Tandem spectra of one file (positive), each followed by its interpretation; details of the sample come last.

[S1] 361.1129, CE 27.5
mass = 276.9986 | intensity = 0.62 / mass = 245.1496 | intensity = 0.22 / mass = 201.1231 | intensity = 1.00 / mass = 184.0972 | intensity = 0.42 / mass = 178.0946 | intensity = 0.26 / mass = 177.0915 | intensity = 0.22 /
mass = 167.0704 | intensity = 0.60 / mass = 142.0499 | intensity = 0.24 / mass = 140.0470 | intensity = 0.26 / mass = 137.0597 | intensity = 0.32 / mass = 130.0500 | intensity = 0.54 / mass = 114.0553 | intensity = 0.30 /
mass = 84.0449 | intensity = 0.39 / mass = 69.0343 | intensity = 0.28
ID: Low-mass fragments fit 142.0499 C6H8NO3+, 130.0500 C5H8NO3+, 114.0553 C5H8NO2+, 84.0449 C4H6NO+.

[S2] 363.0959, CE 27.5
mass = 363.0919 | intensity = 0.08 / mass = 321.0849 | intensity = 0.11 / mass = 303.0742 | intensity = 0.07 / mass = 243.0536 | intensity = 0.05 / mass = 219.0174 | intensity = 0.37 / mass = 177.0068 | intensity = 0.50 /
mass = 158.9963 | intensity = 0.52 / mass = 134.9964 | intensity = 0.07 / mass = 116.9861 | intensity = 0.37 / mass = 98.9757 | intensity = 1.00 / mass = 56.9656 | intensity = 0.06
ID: Reads as calcium adduct ion (CaC13H23O9+).

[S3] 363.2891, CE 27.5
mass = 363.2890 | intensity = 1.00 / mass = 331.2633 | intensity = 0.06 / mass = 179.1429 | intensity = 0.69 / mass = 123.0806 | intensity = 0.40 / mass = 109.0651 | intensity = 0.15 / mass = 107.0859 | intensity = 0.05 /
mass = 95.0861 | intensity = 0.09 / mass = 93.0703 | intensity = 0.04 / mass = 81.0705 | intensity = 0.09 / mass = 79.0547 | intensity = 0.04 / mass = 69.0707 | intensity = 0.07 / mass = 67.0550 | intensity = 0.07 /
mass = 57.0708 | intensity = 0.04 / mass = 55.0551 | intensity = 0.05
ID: [M+H]+ of C23H38O3; a weak lead is methyl 11-(3,4-dimethyl-5-pentylfuran-2-yl)undec-10-enoate, CCCCCc1oc(C=CCCCCCCCCC(=O)OC)c(C)c1C or something close to it. Likely class: Fatty Acyls.
Ranked candidates for C23H38O3 [M+H]+: methyl 11-(3,4-dimethyl-5-pentylfuran-2-yl)undec-10-enoate, CCCCCc1oc(C=CCCCCCCCCC(=O)OC)c(C)c1C: 0.57; other: 0.43
Peak assignments: 363.2890: C23H39O3+ precursor; 331.2633: C22H35O2+ (CH4O lost); 179.1429: C12H19O+; 123.0806: C8H11O+; 109.0651: C7H9O+; 107.0859: C8H11+; 95.0861: C7H11+; 93.0703: C7H9+; 81.0705: C6H9+; 79.0547: C6H7+; 69.0707: C5H9+; 67.0550: C5H7+; 57.0708: C4H9+; 55.0551: C4H7+

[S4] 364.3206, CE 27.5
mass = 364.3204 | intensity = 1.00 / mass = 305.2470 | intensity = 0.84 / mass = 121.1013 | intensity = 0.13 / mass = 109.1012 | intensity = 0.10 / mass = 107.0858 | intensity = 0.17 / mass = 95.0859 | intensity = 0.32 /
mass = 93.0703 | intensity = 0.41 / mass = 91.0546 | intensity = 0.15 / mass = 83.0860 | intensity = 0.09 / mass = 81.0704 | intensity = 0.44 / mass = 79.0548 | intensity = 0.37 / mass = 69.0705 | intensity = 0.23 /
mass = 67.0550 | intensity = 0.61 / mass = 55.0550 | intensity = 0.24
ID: Ion C23H42NO2+, likely [M]+ of C23H42NO2; structure open.
Peak assignments: 364.3204: C23H42NO2+ precursor; 305.2470: C20H33O2+ (C3H9N lost); 121.1013: C9H13+; 109.1012: C8H13+; 107.0858: C8H11+; 95.0859: C7H11+; 93.0703: C7H9+; 91.0546: C7H7+; 83.0860: C6H11+; 81.0704: C6H9+; 79.0548: C6H7+; 69.0705: C5H9+; 67.0550: C5H7+; 55.0550: C4H7+

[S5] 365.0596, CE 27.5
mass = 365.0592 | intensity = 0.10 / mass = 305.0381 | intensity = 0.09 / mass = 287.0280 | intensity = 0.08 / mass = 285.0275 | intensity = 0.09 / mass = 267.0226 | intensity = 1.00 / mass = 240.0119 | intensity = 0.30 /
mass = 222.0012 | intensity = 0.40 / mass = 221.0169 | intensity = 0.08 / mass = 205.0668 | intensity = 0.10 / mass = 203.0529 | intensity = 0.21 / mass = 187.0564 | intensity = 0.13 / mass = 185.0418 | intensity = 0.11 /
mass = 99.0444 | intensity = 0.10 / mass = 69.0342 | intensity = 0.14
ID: Low-mass fragments fit 99.0444 C5H7O2+, 69.0342 C4H5O+.

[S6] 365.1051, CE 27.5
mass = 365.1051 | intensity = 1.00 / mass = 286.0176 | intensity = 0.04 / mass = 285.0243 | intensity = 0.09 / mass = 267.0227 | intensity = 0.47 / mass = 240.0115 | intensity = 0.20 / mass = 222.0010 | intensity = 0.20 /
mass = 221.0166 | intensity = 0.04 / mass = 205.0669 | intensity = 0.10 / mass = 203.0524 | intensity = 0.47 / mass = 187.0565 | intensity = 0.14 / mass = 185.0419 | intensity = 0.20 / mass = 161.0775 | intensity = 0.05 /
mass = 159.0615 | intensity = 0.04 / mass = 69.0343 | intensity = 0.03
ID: Neutral losses: C6H10O5 to 203.0524, C6H12O6 to 185.0419.

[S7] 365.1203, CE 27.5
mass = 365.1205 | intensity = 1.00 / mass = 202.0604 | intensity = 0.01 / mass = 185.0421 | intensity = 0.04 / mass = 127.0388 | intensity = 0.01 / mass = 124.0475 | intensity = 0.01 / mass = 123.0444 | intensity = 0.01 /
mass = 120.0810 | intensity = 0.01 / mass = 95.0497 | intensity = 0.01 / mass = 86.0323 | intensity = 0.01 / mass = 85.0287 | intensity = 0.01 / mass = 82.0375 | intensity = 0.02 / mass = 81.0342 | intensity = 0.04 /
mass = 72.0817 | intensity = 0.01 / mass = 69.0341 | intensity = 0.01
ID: Low-mass fragments fit 123.0444 C7H7O2+, 120.0810 C8H10N+, 95.0497 C6H7O+, 85.0287 C4H5O2+, 81.0342 C5H5O+, 69.0341 C4H5O+.

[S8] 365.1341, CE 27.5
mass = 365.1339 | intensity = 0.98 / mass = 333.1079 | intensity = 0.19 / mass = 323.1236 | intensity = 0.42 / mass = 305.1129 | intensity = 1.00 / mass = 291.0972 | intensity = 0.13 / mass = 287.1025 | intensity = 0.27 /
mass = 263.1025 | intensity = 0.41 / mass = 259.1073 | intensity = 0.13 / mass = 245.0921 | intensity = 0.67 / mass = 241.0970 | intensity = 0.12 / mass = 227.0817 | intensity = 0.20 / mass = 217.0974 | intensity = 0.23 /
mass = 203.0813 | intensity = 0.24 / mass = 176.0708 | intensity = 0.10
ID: Ion C17H21N2O7+, likely [M+H]+ of C17H20N2O7; structure open.
Peak assignments: 365.1339: C17H21N2O7+ precursor; 333.1079: C16H17N2O6+ (CH4O lost); 323.1236: C15H19N2O6+ (C2H2O lost); 305.1129: C15H17N2O5+ (C2H4O2 lost); 291.0972: C14H15N2O5+ (C3H6O2 lost); 287.1025: C15H15N2O4+ (C2H6O3 lost); 263.1025: C13H15N2O4+; 259.1073: C14H15N2O3+; 245.0921: C13H13N2O3+; 241.0970: C14H13N2O2+; 227.0817: C13H11N2O2+; 217.0974: C12H13N2O2+; 203.0813: C11H11N2O2+; 176.0708: C10H10NO2+

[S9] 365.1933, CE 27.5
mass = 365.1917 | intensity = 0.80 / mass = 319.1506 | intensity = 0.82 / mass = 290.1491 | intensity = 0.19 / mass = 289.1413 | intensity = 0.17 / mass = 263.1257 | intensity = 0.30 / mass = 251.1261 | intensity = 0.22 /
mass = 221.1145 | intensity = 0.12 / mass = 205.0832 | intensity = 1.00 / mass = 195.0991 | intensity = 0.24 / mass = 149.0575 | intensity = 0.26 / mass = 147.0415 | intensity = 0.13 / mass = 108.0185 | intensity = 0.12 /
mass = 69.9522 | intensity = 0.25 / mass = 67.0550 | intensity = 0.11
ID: Ion C18H30NaO6+, likely [M+Na]+ of C18H30O6; structure open.
Peak assignments: 365.1917: C18H30NaO6+ precursor; 290.1491: C15H23NaO4+•; 289.1413: C15H22NaO4+ (C3H8O2 lost); 263.1257: C13H20NaO4+; 251.1261: C12H20NaO4+; 221.1145: C11H18NaO3+; 205.0832: C10H14NaO3+; 195.0991: C9H16NaO3+; 149.0575: C7H10NaO2+; 147.0415: C7H8NaO2+; 67.0550: C5H7+

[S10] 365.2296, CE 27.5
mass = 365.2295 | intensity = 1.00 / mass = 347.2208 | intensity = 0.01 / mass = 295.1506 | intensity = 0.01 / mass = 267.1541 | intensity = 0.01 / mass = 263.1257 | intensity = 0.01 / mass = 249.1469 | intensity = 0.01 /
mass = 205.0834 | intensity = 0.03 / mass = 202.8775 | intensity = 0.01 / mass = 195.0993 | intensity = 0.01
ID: Best ion formula, uncertain: C19H34NaO5+.
Peak assignments: 365.2295: C19H34NaO5+ precursor; 347.2208: C19H32NaO4+ (H2O lost); 263.1257: C13H20NaO4+; 249.1469: C13H22NaO3+; 205.0834: C10H14NaO3+; 195.0993: C9H16NaO3+

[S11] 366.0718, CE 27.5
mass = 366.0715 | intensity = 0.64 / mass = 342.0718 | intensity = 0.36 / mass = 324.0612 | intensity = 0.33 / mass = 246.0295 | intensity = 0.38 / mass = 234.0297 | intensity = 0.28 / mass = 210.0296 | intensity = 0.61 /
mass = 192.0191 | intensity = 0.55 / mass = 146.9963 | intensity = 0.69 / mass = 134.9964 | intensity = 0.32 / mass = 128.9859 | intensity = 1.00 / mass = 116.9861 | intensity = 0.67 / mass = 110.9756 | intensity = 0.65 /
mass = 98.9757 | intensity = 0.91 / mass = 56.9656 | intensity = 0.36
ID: Neutral losses: C2H2O to 324.0612, C5H8O4 to 234.0297.

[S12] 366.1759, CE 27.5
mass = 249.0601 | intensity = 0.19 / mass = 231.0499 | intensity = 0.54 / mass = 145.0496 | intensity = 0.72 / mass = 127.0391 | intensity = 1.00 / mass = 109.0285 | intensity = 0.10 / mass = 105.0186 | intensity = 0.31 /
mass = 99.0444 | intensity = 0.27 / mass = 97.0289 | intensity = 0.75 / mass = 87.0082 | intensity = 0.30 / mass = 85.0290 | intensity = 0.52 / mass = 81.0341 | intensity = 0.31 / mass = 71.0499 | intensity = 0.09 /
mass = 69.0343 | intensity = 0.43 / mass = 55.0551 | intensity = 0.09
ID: [M+NH4]+ of C15H24O9; a weak lead is CCC=CCCOC1OC(COC(=O)CC(=O)O)C(O)C(O)C1O or something close to it.
Ranked candidates for C15H24O9 [M+NH4]+: CCC=CCCOC1OC(COC(=O)CC(=O)O)C(O)C(O)C1O: 0.43; other: 0.57
Peak assignments: 249.0601: C9H13O8+; 145.0496: C6H9O4+; 127.0391: C6H7O3+; 109.0285: C6H5O2+; 105.0186: C3H5O4+; 99.0444: C5H7O2+; 97.0289: C5H5O2+; 87.0082: C3H3O3+; 85.0290: C4H5O2+; 81.0341: C5H5O+; 71.0499: C4H7O+; 69.0343: C4H5O+; 55.0551: C4H7+

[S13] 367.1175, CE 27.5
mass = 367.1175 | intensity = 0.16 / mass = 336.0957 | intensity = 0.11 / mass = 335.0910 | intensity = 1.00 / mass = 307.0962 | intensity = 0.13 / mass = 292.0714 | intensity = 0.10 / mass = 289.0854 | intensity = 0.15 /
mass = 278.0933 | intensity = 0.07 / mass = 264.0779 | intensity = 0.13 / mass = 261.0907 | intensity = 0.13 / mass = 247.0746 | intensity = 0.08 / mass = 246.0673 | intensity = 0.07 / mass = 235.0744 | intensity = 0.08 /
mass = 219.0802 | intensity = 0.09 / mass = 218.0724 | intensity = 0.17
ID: Ion C21H19O6+, likely [M+H]+ of C21H18O6; structure open.
Peak assignments: 367.1175: C21H19O6+ precursor; 335.0910: C20H15O5+ (CH4O lost); 307.0962: C19H15O4+ (C2H4O2 lost); 289.0854: C19H13O3+ (C2H6O3 lost); 264.0779: C17H12O3+•; 261.0907: C18H13O2+; 219.0802: C16H11O+; 218.0724: C16H10O+•

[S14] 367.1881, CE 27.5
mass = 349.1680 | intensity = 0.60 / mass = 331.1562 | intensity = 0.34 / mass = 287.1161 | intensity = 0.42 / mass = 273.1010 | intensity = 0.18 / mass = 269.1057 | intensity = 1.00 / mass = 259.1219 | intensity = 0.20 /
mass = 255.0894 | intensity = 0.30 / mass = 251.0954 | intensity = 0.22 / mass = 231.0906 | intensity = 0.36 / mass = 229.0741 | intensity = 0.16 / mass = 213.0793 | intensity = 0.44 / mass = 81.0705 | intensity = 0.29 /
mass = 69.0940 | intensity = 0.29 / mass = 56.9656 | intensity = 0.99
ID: Reads as metal adduct ion.

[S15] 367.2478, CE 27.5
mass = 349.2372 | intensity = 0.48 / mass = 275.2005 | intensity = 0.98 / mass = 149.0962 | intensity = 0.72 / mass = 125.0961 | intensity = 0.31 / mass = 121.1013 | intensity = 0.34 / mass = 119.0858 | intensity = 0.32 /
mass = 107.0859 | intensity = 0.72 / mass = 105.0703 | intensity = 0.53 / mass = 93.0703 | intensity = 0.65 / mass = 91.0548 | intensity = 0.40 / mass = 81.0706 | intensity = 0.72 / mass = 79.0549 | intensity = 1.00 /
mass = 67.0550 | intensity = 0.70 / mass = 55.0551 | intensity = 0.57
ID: A weak lead: MG 18:4;O, C21H34O5, [M+H]+.
Peak assignments: 349.2372: C21H33O4+ (H2O lost); 275.2005: C18H27O2+ (C3H8O3 lost); 149.0962: C10H13O+; 125.0961: C8H13O+; 121.1013: C9H13+; 119.0858: C9H11+; 107.0859: C8H11+; 105.0703: C8H9+; 93.0703: C7H9+; 91.0548: C7H7+; 81.0706: C6H9+; 79.0549: C6H7+; 67.0550: C5H7+; 55.0551: C4H7+

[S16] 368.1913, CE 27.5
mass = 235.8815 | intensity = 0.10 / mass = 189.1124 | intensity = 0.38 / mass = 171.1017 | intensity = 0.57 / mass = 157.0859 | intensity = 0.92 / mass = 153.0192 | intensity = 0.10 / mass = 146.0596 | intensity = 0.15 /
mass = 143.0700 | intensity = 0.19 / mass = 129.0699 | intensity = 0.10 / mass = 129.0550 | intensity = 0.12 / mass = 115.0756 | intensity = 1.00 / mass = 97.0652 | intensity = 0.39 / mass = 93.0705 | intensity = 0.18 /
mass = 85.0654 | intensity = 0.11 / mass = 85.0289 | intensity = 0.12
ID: Best ion formula, uncertain: C15H30NO9+.
Peak assignments: 189.1124: C9H17O4+; 171.1017: C9H15O3+; 157.0859: C8H13O3+; 153.0192: C7H5O4+; 146.0596: C9H8NO+; 143.0700: C7H11O3+; 129.0699: C10H9+; 129.0550: C6H9O3+; 115.0756: C6H11O2+; 97.0652: C6H9O+; 93.0705: C7H9+; 85.0654: C5H9O+; 85.0289: C4H5O2+

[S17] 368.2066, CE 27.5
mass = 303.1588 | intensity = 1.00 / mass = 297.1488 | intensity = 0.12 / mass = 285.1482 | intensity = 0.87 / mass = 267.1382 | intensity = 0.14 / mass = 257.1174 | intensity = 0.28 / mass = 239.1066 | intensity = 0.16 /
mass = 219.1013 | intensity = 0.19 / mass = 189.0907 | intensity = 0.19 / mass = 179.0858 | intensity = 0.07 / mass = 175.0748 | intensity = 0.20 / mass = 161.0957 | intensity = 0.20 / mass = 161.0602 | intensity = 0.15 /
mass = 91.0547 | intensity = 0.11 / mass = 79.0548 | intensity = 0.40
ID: Best ion formula, uncertain: C19H30NO6+.
Peak assignments: 303.1588: C18H23O4+ (CH7NO2 lost); 297.1488: C19H21O3+ (H9NO3 lost); 285.1482: C18H21O3+ (CH9NO3 lost); 267.1382: C18H19O2+; 257.1174: C16H17O3+; 239.1066: C16H15O2+; 219.1013: C13H15O3+; 189.0907: C12H13O2+; 179.0858: C14H11+; 175.0748: C11H11O2+; 161.0957: C11H13O+; 161.0602: C10H9O2+; 91.0547: C7H7+; 79.0548: C6H7+

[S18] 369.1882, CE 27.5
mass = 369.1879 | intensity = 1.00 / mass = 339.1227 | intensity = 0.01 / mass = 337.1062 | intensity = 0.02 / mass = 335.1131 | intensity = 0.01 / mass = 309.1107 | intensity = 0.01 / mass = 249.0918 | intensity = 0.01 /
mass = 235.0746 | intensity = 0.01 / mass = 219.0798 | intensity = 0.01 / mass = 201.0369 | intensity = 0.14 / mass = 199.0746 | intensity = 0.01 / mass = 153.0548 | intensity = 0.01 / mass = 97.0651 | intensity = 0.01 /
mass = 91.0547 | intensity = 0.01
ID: Best ion formula, uncertain: C17H30NaO7+.
Peak assignments: 369.1879: C17H30NaO7+ precursor; 201.0369: C6H10NaO6+; 153.0548: C8H9O3+; 91.0547: C7H7+

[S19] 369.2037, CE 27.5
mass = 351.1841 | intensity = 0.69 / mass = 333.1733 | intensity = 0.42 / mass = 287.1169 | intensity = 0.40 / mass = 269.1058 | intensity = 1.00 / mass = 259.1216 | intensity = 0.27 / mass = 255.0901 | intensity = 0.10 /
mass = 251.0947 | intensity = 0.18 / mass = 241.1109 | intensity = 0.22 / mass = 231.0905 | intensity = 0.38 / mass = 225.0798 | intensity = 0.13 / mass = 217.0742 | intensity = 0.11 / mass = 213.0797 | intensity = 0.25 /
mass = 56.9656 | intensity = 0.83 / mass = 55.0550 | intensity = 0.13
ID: Reads as metal adduct ion.

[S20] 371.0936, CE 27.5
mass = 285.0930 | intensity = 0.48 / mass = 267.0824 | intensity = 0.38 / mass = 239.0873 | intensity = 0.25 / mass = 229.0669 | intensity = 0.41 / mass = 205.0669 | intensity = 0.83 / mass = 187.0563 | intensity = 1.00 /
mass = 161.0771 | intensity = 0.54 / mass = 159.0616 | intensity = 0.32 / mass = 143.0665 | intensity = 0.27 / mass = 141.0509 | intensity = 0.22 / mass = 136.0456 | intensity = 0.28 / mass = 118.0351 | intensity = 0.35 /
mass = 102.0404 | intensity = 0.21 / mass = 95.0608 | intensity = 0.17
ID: Neutral losses: C3H2O3 to 285.0930. Low-mass fragments fit 95.0608 C5H7N2+.

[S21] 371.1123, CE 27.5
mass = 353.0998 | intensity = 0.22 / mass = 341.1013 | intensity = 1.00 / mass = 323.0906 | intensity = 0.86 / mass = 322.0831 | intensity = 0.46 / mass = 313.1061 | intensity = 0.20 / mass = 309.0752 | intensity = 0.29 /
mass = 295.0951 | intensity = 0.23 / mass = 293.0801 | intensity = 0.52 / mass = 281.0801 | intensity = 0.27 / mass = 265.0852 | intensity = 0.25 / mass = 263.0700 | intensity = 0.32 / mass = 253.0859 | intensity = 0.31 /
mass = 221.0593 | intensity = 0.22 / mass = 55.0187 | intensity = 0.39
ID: Ion C20H19O7+, likely [M+H]+ of C20H18O7; structure open.
Peak assignments: 341.1013: C19H17O6+ (CH2O lost); 323.0906: C19H15O5+ (CH4O2 lost); 322.0831: C19H14O5+•; 309.0752: C18H13O5+ (C2H6O2 lost); 293.0801: C18H13O4+ (C2H6O3 lost); 281.0801: C17H13O4+ (C3H6O3 lost); 265.0852: C17H13O3+; 263.0700: C17H11O3+; 253.0859: C16H13O3+; 221.0593: C15H9O2+; 55.0187: C3H3O+

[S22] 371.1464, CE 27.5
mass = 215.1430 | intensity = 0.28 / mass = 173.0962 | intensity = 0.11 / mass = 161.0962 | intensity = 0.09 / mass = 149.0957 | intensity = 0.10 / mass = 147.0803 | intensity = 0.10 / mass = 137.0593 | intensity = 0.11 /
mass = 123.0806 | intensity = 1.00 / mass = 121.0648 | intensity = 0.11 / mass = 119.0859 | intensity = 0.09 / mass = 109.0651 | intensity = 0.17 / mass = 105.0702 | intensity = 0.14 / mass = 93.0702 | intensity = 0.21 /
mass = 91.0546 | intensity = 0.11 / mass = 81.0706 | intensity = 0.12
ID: Best ion formula, uncertain: C19H24NaO6+.
Peak assignments: 215.1430: C15H19O+; 173.0962: C12H13O+; 161.0962: C11H13O+; 149.0957: C10H13O+; 147.0803: C10H11O+; 137.0593: C8H9O2+; 123.0806: C8H11O+; 121.0648: C8H9O+; 119.0859: C9H11+; 109.0651: C7H9O+; 105.0702: C8H9+; 93.0702: C7H9+; 91.0546: C7H7+; 81.0706: C6H9+

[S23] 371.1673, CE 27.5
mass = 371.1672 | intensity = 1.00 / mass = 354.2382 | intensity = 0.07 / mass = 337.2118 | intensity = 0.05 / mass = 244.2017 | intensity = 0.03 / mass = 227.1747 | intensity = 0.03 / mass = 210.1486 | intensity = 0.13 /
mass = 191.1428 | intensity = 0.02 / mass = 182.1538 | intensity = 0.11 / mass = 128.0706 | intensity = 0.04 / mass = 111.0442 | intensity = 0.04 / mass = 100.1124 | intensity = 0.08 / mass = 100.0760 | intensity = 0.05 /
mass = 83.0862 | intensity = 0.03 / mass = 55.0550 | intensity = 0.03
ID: Low-mass fragments fit 128.0706 C6H10NO2+, 111.0442 C6H7O2+, 100.1124 C6H14N+, 100.0760 C5H10NO+, 83.0862 C6H11+.

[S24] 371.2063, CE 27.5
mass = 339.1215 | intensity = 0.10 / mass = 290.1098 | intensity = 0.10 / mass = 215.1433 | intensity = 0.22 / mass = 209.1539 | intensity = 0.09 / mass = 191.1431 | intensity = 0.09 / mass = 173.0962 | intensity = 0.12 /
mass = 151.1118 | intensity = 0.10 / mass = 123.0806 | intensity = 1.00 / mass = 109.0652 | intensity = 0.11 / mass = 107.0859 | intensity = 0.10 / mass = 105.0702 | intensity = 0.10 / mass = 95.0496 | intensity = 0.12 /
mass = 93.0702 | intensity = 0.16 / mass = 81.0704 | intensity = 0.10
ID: Ion C19H31O7+, likely [M+H]+ of C19H30O7; structure open.
Peak assignments: 209.1539: C13H21O2+; 191.1431: C13H19O+; 173.0962: C12H13O+; 151.1118: C10H15O+; 123.0806: C8H11O+; 109.0652: C7H9O+; 107.0859: C8H11+; 105.0702: C8H9+; 95.0496: C6H7O+; 93.0702: C7H9+; 81.0704: C6H9+

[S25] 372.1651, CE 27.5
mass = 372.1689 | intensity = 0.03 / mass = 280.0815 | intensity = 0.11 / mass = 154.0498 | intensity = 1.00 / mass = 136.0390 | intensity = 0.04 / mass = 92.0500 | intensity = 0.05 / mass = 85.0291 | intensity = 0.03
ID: Best ion formula, uncertain: C17H26NO8+.
Peak assignments: 372.1689: C17H26NO8+ precursor; 154.0498: C7H8NO3+; 92.0500: C6H6N+

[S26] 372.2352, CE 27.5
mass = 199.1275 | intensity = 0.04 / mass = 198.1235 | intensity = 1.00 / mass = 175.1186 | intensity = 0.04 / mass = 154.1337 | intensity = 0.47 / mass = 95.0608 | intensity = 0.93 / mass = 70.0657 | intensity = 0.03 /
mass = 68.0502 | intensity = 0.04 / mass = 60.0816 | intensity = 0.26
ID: Low-mass fragments fit 154.1337 C8H16N3+, 95.0608 C5H7N2+. Ranked ion formulas (unconfirmed): C15H30N7O4+ 0.10.

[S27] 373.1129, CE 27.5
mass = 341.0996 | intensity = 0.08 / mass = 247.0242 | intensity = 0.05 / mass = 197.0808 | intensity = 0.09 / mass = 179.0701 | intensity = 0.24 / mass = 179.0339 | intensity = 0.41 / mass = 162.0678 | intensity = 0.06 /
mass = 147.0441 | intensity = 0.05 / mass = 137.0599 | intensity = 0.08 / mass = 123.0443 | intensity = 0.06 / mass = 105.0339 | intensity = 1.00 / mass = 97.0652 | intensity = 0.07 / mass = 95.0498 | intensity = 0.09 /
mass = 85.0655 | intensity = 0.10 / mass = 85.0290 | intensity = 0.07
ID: [M+H]+ of C16H20O10; a weak lead is O=C(OCC(O)COC1OC(C(=O)O)C(O)C(O)C1O)c1ccccc1 or something close to it.
Ranked candidates for C16H20O10 [M+H]+: O=C(OCC(O)COC1OC(C(=O)O)C(O)C(O)C1O)c1ccccc1: 0.50; O=C(OCC(CO)OC1OC(C(=O)O)C(O)C(O)C1O)c1ccccc1 (in silico): 0.07; other: 0.43
Peak assignments: 197.0808: C10H13O4+; 179.0701: C10H11O3+; 179.0339: C9H7O4+; 147.0441: C9H7O2+; 137.0599: C8H9O2+; 123.0443: C7H7O2+; 105.0339: C7H5O+; 97.0652: C6H9O+; 95.0498: C6H7O+; 85.0655: C5H9O+; 85.0290: C4H5O2+

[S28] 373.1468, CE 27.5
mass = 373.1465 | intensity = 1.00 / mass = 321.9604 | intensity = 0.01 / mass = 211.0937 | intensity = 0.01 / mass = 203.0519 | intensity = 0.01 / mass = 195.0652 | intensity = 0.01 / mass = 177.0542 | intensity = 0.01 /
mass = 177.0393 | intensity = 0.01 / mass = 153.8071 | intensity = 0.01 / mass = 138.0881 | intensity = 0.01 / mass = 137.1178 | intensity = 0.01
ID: Best ion formula, uncertain: C15H26NaO9+.
Peak assignments: 373.1465: C15H26NaO9+ precursor; 211.0937: C9H16NaO4+; 203.0519: C6H12NaO6+; 195.0652: C10H11O4+; 177.0542: C10H9O3+; 177.0393: C6H9O6+

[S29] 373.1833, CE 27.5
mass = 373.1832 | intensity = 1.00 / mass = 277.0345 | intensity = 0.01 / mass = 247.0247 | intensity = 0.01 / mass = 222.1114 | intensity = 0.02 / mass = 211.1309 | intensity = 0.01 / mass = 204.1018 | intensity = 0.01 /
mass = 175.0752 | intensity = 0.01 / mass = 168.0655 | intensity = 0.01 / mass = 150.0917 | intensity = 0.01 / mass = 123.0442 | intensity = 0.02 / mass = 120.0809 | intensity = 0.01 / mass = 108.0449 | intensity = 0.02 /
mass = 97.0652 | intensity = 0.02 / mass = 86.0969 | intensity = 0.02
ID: Neutral losses: C6H10O5 to 211.1309. Low-mass fragments fit 168.0655 C8H10NO3+, 150.0917 C9H12NO+, 123.0442 C7H7O2+, 120.0809 C8H10N+, 108.0449 C6H6NO+, 97.0652 C6H9O+, 86.0969 C5H12N+.

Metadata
Organism listed for the study: Stachyurus yunnanensis
MS platform: Q Exactive
Data set: Reference metabolome of Stachyurus yunnanensis, several tissues, redundant spectra removed
